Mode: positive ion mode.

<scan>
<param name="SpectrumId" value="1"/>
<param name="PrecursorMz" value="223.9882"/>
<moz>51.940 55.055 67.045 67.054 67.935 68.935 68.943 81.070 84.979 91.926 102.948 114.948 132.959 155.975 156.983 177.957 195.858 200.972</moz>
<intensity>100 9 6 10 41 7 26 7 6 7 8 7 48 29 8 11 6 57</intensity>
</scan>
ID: Likely inorganic or metal-containing ion. Confidence 0.80. Retention time: 14.6 min.

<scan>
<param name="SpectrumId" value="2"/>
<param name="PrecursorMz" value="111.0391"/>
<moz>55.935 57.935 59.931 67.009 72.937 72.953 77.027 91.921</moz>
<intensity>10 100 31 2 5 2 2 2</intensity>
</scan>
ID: Likely inorganic or metal-containing ion. Confidence 0.80. Retention time: 14.6 min.

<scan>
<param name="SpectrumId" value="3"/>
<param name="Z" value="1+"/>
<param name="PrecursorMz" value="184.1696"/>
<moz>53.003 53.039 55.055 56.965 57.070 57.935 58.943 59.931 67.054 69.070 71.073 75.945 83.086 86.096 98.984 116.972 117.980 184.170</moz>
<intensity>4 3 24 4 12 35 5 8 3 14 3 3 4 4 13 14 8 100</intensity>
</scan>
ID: Ion formula probably C11H22NO+. Retention time: 14.6 min.

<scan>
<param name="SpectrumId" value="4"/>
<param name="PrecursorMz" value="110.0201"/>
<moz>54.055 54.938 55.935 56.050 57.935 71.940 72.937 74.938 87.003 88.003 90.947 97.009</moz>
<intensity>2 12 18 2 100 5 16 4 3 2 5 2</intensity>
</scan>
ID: Likely inorganic or metal-containing ion. Confidence 0.80. Retention time: 14.6 min.

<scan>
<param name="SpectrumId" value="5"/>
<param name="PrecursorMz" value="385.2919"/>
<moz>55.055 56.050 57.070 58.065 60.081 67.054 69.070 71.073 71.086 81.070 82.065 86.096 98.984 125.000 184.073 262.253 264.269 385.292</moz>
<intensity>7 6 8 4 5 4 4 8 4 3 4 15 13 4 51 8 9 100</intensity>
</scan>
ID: Low-mass fragments fit 86.096 C5H12N+, 82.065 C5H8N+, 81.070 C6H9+, 71.086 C5H11+, 69.070 C5H9+, 67.054 C5H7+, 60.081 C3H10N+, 58.065 C3H8N+, 57.070 C4H9+, 56.050 C3H6N+, 55.055 C4H7+. Retention time: 14.6 min.

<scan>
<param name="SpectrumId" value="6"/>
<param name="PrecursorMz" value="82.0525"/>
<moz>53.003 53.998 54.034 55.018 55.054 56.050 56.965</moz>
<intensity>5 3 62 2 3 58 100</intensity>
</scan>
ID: Low-mass fragments fit 54.034 C3H4N+. Retention time: 14.6 min.

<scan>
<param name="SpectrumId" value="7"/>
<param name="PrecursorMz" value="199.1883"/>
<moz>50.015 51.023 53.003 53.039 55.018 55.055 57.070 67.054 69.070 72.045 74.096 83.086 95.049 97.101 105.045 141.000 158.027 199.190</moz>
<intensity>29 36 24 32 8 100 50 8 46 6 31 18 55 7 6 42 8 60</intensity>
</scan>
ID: Likely formula C12H23NO ([M+H]+, ion C12H24NO+). The selected precursor is its M+1 isotope peak. Confidence 0.92. Retention time: 14.6 min.

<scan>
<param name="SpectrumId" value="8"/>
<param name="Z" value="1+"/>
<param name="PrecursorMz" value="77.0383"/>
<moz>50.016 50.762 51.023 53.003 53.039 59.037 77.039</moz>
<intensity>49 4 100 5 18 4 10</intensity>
<ann>"C4H2+•" "" "C4H3+ (C2H2 lost)" "" "" "" "C6H5+ precursor"</ann>
</scan>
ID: [M+H-H2O]+ of C6H6O; best candidate, uncertain: Phenol, Oc1ccccc1. Confidence 0.67. Retention time: 14.6 min.
Candidates for C6H6O [M+H-H2O]+, with the chance of each: Phenol, Oc1ccccc1 (0.67); something else (0.33)

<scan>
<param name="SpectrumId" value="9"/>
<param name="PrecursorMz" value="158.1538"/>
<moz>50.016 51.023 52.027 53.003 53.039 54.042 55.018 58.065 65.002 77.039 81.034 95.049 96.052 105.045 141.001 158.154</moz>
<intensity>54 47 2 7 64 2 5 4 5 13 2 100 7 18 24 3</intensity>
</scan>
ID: Ion formula probably C9H20NO+. This spectrum alone may not be enough to confirm it. Retention time: 14.6 min.

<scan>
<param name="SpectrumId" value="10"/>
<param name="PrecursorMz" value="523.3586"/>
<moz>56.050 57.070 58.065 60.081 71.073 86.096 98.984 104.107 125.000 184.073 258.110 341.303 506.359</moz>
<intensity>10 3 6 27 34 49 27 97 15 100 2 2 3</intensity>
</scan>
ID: The ion is C26H53NO7P+. Likely class: Glycerophospholipids. The selected precursor is its M+1 isotope peak. Confidence 0.96. Retention time: 14.6 min.

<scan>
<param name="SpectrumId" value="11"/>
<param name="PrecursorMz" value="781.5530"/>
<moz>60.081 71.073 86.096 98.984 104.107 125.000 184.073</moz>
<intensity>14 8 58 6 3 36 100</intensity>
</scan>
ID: Ion formula probably C44H79NO8P+. The selected precursor is its M+1 isotope peak. Confidence 0.58. Retention time: 14.6 min.

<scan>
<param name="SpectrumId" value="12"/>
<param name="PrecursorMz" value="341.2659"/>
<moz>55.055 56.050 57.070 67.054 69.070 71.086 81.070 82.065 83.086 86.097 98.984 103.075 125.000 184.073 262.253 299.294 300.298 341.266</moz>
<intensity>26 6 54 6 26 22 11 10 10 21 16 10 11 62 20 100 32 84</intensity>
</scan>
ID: Low-mass fragments fit 103.075 C5H11O2+, 86.097 C5H12N+, 83.086 C6H11+, 82.065 C5H8N+, 81.070 C6H9+, 71.086 C5H11+, 69.070 C5H9+, 67.054 C5H7+, 57.070 C4H9+, 56.050 C3H6N+, 55.055 C4H7+. Retention time: 14.6 min.

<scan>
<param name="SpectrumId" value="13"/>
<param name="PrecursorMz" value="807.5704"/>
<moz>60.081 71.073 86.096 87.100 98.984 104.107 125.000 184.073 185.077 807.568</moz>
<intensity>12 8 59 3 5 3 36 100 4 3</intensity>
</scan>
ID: Likely the lipid PC 38:6 (C46H80NO8P, [M+H]+). The selected precursor is its M+1 isotope peak. Confidence 0.70. Retention time: 14.7 min.

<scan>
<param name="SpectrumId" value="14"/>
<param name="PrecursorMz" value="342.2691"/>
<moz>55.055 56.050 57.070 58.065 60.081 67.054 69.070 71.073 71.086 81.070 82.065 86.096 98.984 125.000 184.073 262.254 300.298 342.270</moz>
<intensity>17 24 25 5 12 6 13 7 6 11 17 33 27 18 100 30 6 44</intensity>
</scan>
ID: Low-mass fragments fit 86.096 C5H12N+, 82.065 C5H8N+, 81.070 C6H9+, 71.086 C5H11+, 69.070 C5H9+, 67.054 C5H7+, 60.081 C3H10N+, 58.065 C3H8N+, 57.070 C4H9+, 56.050 C3H6N+, 55.055 C4H7+. Retention time: 14.7 min.

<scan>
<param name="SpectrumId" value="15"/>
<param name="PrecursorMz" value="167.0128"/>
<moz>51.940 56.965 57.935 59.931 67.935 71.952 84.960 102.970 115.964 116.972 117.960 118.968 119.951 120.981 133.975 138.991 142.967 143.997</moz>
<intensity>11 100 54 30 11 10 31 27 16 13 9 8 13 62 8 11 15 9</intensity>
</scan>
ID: Likely inorganic or metal-containing ion. Confidence 0.80. Retention time: 14.7 min.

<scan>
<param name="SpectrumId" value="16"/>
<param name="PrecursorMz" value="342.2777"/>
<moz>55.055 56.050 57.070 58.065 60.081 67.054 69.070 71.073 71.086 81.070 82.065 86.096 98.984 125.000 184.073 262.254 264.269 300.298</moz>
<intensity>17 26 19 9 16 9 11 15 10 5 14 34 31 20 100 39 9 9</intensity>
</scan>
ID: Low-mass fragments fit 86.096 C5H12N+, 82.065 C5H8N+, 81.070 C6H9+, 71.086 C5H11+, 69.070 C5H9+, 67.054 C5H7+, 60.081 C3H10N+, 58.065 C3H8N+, 57.070 C4H9+, 56.050 C3H6N+, 55.055 C4H7+. Retention time: 14.7 min.

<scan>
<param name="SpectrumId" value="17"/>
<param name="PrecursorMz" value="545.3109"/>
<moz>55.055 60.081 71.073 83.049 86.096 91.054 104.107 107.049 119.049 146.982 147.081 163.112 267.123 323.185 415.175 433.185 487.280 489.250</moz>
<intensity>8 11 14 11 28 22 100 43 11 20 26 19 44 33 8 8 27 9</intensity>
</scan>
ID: Low-mass fragments fit 107.049 C7H7O+, 104.107 C5H14NO+, 91.054 C7H7+, 86.096 C5H12N+, 83.049 C5H7O+, 60.081 C3H10N+, 55.055 C4H7+. Retention time: 14.7 min.

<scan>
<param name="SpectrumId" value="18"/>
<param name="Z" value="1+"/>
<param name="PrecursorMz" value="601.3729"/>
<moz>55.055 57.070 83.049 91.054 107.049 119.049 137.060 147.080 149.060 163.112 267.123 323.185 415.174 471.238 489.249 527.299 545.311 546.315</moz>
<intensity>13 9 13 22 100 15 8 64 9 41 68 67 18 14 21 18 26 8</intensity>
<ann>"C4H7+" "C4H9+" "C5H7O+" "C7H7+" "C7H7O+" "C8H7O+" "C8H9O2+" "C10H11O+" "C9H9O2+" "C11H15O+" "C14H19O5+" "C18H27O5+" "C23H27O7+" "C27H35O7+" "C27H37O8+" "C31H43O7+ (C4H10O lost)" "C31H45O8+ (C4H8 lost)" ""</ann>
</scan>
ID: Ion formula probably C35H53O8+. Confidence 0.63. Retention time: 14.7 min.
Candidates for C35H52O8 [M+H]+, with the chance of each: CC(C)(C)c1cc(CCC(=O)OCC(CO)(CO)COC(=O)CCc2cc(C(C)(C)C)c(O)c(C(C)(C)C)c2)ccc1O (in silico) (0.16); something else (0.84)

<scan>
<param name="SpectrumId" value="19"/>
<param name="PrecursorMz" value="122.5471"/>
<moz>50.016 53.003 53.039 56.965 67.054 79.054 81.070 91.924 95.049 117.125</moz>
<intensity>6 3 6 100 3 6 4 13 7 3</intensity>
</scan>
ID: No annotation. Retention time: 14.7 min.

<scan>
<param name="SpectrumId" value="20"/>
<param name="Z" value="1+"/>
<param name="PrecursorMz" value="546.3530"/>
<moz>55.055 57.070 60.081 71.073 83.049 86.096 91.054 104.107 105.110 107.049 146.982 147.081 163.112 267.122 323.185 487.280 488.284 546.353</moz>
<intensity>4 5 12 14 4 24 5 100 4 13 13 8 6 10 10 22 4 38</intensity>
<ann>"" "C4H9+" "C3H10N+" "" "" "C5H12N+" "C7H7+" "C5H14NO+" "" "C7H7O+" "C2H5NaO4P+" "C10H11O+" "C11H15O+" "" "" "C23H45NaO7P+ (C3H9N lost)" "" "C26H54NNaO7P+ precursor"</ann>
</scan>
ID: Likely formula C26H54NO7P ([M+Na]+, ion C26H54NNaO7P+). Confidence 0.97. Retention time: 14.7 min.

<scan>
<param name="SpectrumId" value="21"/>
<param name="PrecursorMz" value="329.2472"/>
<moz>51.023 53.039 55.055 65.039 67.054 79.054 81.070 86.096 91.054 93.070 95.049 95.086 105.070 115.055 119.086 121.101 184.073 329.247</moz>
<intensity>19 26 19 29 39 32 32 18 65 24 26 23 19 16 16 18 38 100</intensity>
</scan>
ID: Low-mass fragments fit 121.101 C9H13+, 119.086 C9H11+, 115.055 C9H7+, 105.070 C8H9+, 95.086 C7H11+, 95.049 C6H7O+, 93.070 C7H9+, 91.054 C7H7+, 86.096 C5H12N+, 81.070 C6H9+, 79.054 C6H7+, 67.054 C5H7+, 65.039 C5H5+, 55.055 C4H7+, 53.039 C4H5+, 51.023 C4H3+. Retention time: 14.7 min.

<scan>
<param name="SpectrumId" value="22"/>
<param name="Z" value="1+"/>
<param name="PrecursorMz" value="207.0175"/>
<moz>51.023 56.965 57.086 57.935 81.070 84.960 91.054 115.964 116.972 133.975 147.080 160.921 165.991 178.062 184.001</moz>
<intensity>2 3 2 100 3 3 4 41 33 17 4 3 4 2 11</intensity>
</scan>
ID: Likely inorganic or metal-containing ion. Confidence 0.80. Retention time: 14.8 min.

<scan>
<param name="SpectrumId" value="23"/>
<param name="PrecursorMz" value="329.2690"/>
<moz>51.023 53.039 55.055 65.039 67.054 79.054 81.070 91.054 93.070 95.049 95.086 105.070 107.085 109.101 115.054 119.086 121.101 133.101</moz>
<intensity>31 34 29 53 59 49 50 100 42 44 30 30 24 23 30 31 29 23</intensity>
<ann>"C4H3+" "C4H5+" "C4H7+" "C5H5+" "C5H7+" "C6H7+" "C6H9+" "C7H7+" "C7H9+" "C6H7O+" "C7H11+" "C8H9+" "C8H11+" "C8H13+" "C9H7+" "C9H11+" "C9H13+" "C10H13+"</ann>
</scan>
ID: Ion formula probably C19H37O4+. May be an in-source fragment. Confidence 0.74. Retention time: 14.8 min.

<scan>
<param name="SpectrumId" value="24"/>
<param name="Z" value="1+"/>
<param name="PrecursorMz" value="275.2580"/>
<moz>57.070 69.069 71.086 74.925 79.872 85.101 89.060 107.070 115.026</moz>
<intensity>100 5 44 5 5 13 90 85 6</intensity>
<ann>"C4H9+" "C5H9+" "C5H11+" "" "" "C6H13+" "" "C4H11O3+" ""</ann>
</scan>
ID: [M+H]+ of C16H34O3; probably 2-(2-dodecoxyethoxy)ethanol, CCCCCCCCCCCCOCCOCCO or a near isomer. Likely class: Organooxygen compounds. Confidence 0.77. Retention time: 14.8 min.
Candidates for C16H34O3 [M+H]+, with the chance of each: 2-(2-dodecoxyethoxy)ethanol, CCCCCCCCCCCCOCCOCCO (0.77); something else (0.23)

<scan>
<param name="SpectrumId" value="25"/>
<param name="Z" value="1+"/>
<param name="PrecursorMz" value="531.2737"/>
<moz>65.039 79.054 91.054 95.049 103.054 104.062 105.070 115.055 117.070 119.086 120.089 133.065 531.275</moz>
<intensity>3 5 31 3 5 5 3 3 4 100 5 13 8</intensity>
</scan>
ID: Tentative formulas, best first: C33H39O6+ (score 0.81, explains 91%); C25H43N2O8S+ (score 0.09, explains 100%). If C33H39O6+: peaks explained: 133.065 C9H9O+, 119.086 C9H11+, 117.070 C9H9+, 103.054 C8H7+, 91.054 C7H7+, 79.054 C6H7+. Retention time: 14.8 min.

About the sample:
Organism or sample type: Homo sapiens
Instrument: Q Exactive
This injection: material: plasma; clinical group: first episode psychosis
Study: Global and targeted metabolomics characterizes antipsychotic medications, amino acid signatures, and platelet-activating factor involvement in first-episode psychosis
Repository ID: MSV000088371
